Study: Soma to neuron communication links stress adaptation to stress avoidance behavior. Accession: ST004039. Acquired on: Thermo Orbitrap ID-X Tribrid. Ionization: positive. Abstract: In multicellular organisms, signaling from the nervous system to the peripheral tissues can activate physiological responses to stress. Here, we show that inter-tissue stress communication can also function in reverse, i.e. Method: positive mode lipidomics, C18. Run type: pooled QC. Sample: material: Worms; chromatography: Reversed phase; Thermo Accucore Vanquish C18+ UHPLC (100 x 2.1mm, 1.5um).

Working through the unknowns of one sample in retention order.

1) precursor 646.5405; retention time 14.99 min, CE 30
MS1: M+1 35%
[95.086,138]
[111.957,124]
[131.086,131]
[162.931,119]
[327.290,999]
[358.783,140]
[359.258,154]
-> Ion formula probably C40H72NO5+.

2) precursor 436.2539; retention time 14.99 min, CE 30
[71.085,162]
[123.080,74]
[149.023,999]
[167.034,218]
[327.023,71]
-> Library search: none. Formula: undetermined. Small ions: 123.080 C8H11O+, 71.085 C5H11+. The spectrum may be mixed.

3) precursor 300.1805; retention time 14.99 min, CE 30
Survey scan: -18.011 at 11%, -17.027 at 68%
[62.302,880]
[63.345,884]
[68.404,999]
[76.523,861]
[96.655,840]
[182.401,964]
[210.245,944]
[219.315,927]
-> Ion formula probably C15H26NO5+. Another ion of the same compound would help confirm this. Much of the strong signal is not assigned to this ion.

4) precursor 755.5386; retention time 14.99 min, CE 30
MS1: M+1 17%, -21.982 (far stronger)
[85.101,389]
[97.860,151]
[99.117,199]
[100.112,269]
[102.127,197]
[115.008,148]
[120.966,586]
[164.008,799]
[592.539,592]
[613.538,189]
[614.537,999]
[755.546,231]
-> Composition C40H78NNaO8P+; not identified further. Likely class: Glycerophospholipids. The selected precursor is its M+1 isotope peak. Confidence 0.95.

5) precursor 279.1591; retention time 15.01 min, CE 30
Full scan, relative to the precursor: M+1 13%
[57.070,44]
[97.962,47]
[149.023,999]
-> Tentatively Dibutyl phthalate, CCCCOC(=O)c1ccccc1C(=O)OCCCC or a related isomer (C16H22O4, [M+H]+). Confidence 0.51.
Assigned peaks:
- 149.023: C8H5O3+ loss of C8H18O
- 57.070: C4H9+
Possible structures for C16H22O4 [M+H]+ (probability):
- 0.32 Dibutyl phthalate, CCCCOC(=O)c1ccccc1C(=O)OCCCC
- 0.09 Diisobutyl phthalate, CC(C)COC(=O)c1ccccc1C(=O)OCC(C)C
- 0.06 Octyl hydrogen phthalate, CCCCCCCCOC(=O)c1ccccc1C(=O)O
- 0.03 2-(2-methylheptoxycarbonyl)benzoic acid, CCCCCC(C)COC(=O)c1ccccc1C(=O)O
- 0.50 other

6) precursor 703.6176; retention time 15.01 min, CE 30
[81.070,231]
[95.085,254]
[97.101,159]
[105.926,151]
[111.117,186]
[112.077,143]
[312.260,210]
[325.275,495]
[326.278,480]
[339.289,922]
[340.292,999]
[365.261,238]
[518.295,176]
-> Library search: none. Formula: undetermined. Small ions: 111.117 C8H15+, 97.101 C7H13+, 95.085 C7H11+, 81.070 C6H9+. The spectrum may be mixed.

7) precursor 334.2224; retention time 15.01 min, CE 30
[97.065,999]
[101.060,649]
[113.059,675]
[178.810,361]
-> Ion formula probably C16H32NO6+. Confidence 0.64. The spectrum may be mixed.
Assigned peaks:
- 113.059: C6H9O2+
- 101.060: C5H9O2+
- 97.065: C6H9O+

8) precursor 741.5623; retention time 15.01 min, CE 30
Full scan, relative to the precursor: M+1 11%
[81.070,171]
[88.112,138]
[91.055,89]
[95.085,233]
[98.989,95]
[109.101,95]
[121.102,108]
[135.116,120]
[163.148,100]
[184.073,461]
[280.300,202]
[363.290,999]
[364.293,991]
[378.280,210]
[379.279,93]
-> Ion formula probably C42H79NO7P+.
